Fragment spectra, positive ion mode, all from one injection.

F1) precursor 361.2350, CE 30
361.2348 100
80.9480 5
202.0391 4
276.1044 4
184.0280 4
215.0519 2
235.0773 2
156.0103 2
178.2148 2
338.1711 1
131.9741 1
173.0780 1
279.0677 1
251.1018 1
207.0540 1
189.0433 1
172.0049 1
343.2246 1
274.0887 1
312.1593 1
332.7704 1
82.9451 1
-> Precursor loses H2O to 343.2246. Formula: undetermined. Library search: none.

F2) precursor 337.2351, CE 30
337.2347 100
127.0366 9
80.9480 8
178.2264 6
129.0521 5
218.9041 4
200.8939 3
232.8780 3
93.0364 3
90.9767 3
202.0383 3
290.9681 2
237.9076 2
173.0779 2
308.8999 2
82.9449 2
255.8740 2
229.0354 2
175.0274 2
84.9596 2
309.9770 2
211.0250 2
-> Tentative composition C18H34NaO4+.

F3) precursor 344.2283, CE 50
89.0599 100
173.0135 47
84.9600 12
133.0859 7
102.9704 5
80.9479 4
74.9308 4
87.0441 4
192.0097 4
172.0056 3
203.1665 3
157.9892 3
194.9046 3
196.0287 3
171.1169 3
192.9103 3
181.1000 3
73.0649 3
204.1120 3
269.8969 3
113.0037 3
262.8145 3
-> [M+NH4]+ of C14H30O8; best candidate, uncertain: heptaethylene glycol, OCCOCCOCCOCCOCCOCCOCCO. Class: Organooxygen compounds.
Possible structures for C14H30O8 [M+NH4]+ (probability): heptaethylene glycol, OCCOCCOCCOCCOCCOCCOCCO: 0.69 | none of these: 0.31
Peaks: 133.0859 = C6H13O3+ | 89.0599 = C4H9O2+ | 87.0441 = C4H7O2+

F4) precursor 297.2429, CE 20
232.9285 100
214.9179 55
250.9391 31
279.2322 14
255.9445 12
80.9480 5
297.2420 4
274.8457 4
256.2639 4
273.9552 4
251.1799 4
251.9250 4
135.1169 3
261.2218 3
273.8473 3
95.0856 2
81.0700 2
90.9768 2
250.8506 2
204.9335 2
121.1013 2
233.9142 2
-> Tentative composition C18H33O3+. Much of the strong signal is not assigned to this ion.

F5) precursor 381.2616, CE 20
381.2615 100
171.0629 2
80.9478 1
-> Tentative composition C20H38NaO5+. This ion alone may not settle the call.
Peaks: 381.2615 = C20H38NaO5+ (precursor) | 171.0629 = C6H12NaO4+

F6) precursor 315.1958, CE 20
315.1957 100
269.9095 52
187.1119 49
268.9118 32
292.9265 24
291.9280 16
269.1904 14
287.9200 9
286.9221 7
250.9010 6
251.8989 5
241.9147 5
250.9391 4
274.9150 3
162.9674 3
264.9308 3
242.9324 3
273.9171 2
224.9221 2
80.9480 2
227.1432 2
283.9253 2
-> The ion is C20H27O3+.

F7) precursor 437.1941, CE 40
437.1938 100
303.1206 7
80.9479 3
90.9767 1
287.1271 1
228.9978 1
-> Tentative composition C24H30NaO6+.
Possible structures for C24H30O6 [M+Na]+ (probability): CCc1ccc(C2OC3COC(c4ccc(CC)cc4)OC3C(C(O)CO)O2)cc1: 0.09 | Dimethyldibenzylidene sorbitol, Cc1ccc(C2OC3COC(c4ccc(C)c(C)c4)OC3C(C(O)CO)O2)cc1C: 0.05 | none of these: 0.86
Peaks: 437.1938 = C24H30NaO6+ (precursor) | 303.1206 = C15H20NaO5+

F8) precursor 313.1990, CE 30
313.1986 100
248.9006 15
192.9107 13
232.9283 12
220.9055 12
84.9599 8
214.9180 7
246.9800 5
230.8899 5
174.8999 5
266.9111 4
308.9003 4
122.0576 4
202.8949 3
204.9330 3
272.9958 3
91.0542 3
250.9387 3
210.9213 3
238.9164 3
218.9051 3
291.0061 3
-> By mass alone: 91.0542 C7H7+. Often a marker: 91.0542 (benzyl or tropylium); isomers are possible. Formula: undetermined. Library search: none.

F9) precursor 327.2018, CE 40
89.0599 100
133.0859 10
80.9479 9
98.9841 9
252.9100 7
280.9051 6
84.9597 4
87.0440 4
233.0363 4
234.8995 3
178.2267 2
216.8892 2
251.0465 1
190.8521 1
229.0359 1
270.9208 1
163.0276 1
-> [M+H]+ of C14H30O8; best candidate, uncertain: heptaethylene glycol, OCCOCCOCCOCCOCCOCCOCCO. Class: Organooxygen compounds. This scan alone may not settle the call.
Possible structures for C14H30O8 [M+H]+ (probability): heptaethylene glycol, OCCOCCOCCOCCOCCOCCOCCO: 0.59 | none of these: 0.41
Peaks: 133.0859 = C6H13O3+ | 89.0599 = C4H9O2+

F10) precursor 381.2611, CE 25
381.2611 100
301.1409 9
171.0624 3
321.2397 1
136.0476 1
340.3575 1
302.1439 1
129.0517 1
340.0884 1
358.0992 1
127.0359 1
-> Tentative composition C20H38NaO5+. This ion alone may not settle the call.

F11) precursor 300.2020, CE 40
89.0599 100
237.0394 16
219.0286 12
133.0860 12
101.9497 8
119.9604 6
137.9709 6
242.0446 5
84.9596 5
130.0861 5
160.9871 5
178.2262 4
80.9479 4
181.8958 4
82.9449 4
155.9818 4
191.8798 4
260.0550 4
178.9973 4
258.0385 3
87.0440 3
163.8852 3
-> [M+NH4]+ of C12H26O7; best candidate, uncertain: Hexaethylene glycol, OCCOCCOCCOCCOCCOCCO. This scan alone may not settle the call.
Possible structures for C12H26O7 [M+NH4]+ (probability): Hexaethylene glycol, OCCOCCOCCOCCOCCOCCO: 0.52 | none of these: 0.48
Peaks: 133.0860 = C6H13O3+ | 89.0599 = C4H9O2+

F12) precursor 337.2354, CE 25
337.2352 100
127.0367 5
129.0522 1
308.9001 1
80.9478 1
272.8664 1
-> C18H34NaO4+; most likely C18H34O4 as [M+Na]+. No structure assigned.
Possible structures for C18H34O4 [M+Na]+ (probability): Dibutyl sebacate, CCCCOC(=O)CCCCCCCCC(=O)OCCCC: 0.26 | none of these: 0.74
Peaks: 337.2352 = C18H34NaO4+ (precursor) | 129.0522 = C4H10NaO3+ | 127.0367 = C4H8NaO3+

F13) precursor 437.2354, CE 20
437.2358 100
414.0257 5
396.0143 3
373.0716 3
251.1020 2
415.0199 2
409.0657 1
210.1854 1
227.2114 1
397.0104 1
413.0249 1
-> Tentative composition C18H38NaO10+. This ion alone may not settle the call.

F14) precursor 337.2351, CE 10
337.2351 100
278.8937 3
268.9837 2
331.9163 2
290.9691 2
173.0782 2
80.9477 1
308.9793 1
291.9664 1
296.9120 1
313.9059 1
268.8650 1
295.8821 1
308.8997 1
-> The ion is C18H34NaO4+. This scan alone may not settle the call.

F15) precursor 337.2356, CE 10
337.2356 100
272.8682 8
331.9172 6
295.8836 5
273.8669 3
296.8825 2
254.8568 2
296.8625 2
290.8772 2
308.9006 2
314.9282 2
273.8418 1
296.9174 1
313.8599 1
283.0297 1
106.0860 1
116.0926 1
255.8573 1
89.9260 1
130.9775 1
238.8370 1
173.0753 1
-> The ion is C18H34NaO4+. This scan alone may not settle the call.

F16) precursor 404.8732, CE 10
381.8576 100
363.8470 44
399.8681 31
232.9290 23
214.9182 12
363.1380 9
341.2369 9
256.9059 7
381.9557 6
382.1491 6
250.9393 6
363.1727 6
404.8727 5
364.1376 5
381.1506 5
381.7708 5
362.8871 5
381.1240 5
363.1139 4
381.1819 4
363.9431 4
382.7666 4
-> Reads as inorganic or metal-containing ion.

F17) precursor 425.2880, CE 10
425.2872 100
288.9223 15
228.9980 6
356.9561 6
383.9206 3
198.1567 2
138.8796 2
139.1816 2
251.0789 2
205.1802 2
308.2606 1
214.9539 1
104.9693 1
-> Tentative composition C22H42NaO6+. This scan alone may not settle the call.

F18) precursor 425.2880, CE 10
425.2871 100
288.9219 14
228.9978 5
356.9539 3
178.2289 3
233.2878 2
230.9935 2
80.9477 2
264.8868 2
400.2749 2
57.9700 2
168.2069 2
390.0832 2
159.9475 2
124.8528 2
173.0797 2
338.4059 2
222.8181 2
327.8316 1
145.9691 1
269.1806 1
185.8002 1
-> Tentative composition C22H42NaO6+. This scan alone may not settle the call.

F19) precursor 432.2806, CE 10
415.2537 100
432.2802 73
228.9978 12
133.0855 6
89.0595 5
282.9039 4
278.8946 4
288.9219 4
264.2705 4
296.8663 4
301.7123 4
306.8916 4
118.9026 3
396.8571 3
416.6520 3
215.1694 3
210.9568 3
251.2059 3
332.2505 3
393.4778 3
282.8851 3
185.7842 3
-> Likely Nonaethylene glycol, OCCOCCOCCOCCOCCOCCOCCOCCOCCO (C18H38O10, [M+NH4]+). Class: Organooxygen compounds. This scan alone may not settle the call.
Possible structures for C18H38O10 [M+NH4]+ (probability): Nonaethylene glycol, OCCOCCOCCOCCOCCOCCOCCOCCOCCO: 0.71 | none of these: 0.29
Peaks: 432.2802 = C18H42NO10+ (precursor) | 415.2537 = C18H39O10+ | 133.0855 = C6H13O3+ (*CCOCCOCCO) | 89.0595 = C4H9O2+ (*CCOCCO)

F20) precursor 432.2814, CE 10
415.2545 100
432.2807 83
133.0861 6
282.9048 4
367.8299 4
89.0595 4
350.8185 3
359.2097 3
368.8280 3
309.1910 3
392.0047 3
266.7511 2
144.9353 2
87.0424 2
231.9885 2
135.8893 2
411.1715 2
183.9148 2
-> Likely Nonaethylene glycol, OCCOCCOCCOCCOCCOCCOCCOCCOCCO (C18H38O10, [M+NH4]+). Class: Organooxygen compounds. This scan alone may not settle the call.
Possible structures for C18H38O10 [M+NH4]+ (probability): Nonaethylene glycol, OCCOCCOCCOCCOCCOCCOCCOCCOCCO: 0.71 | none of these: 0.29
Peaks: 432.2807 = C18H42NO10+ (precursor) | 415.2545 = C18H39O10+ | 133.0861 = C6H13O3+ (*CCOCCOCCO)

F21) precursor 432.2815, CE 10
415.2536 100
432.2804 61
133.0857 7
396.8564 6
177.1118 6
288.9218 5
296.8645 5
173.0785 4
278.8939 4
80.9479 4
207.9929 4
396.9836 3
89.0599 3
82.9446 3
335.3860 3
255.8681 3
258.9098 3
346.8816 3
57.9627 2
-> Likely Nonaethylene glycol, OCCOCCOCCOCCOCCOCCOCCOCCOCCO (C18H38O10, [M+NH4]+). Class: Organooxygen compounds. This scan alone may not settle the call.
Possible structures for C18H38O10 [M+NH4]+ (probability): Nonaethylene glycol, OCCOCCOCCOCCOCCOCCOCCOCCOCCO: 0.71 | none of these: 0.29
Peaks: 432.2804 = C18H42NO10+ (precursor) | 415.2536 = C18H39O10+ | 177.1118 = C8H17O4+ (*CCOCCOCCOCCO) | 133.0857 = C6H13O3+ (*CCOCCOCCO)

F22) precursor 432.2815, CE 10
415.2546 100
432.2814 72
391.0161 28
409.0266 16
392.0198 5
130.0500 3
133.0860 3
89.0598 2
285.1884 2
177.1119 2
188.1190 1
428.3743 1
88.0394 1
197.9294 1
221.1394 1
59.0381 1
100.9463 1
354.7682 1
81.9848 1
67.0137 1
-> Likely Nonaethylene glycol, OCCOCCOCCOCCOCCOCCOCCOCCOCCO (C18H38O10, [M+NH4]+). Class: Organooxygen compounds. This scan alone may not settle the call.
Possible structures for C18H38O10 [M+NH4]+ (probability): Nonaethylene glycol, OCCOCCOCCOCCOCCOCCOCCOCCOCCO: 0.71 | none of these: 0.29
Peaks: 432.2814 = C18H42NO10+ (precursor) | 415.2546 = C18H39O10+

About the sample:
Study organism: Homo sapiens
Title: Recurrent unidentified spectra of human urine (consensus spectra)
